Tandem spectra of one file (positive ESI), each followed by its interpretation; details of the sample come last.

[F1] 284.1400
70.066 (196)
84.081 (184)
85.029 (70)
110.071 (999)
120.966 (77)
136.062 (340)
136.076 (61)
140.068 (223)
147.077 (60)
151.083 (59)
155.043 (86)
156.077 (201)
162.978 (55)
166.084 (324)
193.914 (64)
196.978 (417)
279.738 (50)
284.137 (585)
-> By mass alone: 136.076 C8H10NO+, 136.062 C5H6N5+, 110.071 C5H8N3+, 85.029 C4H5O2+, 84.081 C5H10N+, 70.066 C4H8N+. Often a marker: 136.062 (protonated adenine), 110.071 (histidine immonium), 84.081 (lysine or pipecolate immonium); isomers are possible. RT = 0.3 min

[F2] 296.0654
86.097 (160) <C5H12N+>
104.107 (999) <C5H14NO+ choline>
236.993 (246) <C5H11KO6P+ (piece *CCOP(=O)([O-])OCC(O)CO)>
296.066 (213) <C8H20KNO6P+ precursor>
-> [M+K]+ of C8H20NO6P, probably Glycero-3-phosphocholine, C[N+](C)(C)CCOP(=O)([O-])OCC(O)CO. RT = 0.3 min.
Possible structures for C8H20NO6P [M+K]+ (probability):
  Glycero-3-phosphocholine, C[N+](C)(C)CCOP(=O)([O-])OCC(O)CO (0.87)
  other (0.13)

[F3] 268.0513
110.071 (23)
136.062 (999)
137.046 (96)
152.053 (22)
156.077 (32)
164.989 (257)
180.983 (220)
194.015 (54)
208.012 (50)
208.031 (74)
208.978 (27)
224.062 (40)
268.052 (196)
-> Ion formula C9H15KN3O2S+; adduct and structure open. This ion alone may not settle the call. RT = 0.3 min

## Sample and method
Organism: Mus musculus
Mass spectrometer: Q Exactive
Study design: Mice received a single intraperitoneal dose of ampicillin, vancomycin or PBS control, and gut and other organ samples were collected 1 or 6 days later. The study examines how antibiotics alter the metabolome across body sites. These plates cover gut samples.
This injection: material: liver; method: reverse phase C18, positive ESI, Q Exactive; extract: methanol-water (1:1)
Data set: ABX 3D Mouse Plates 1-16
Tags: 3DMouse
MassIVE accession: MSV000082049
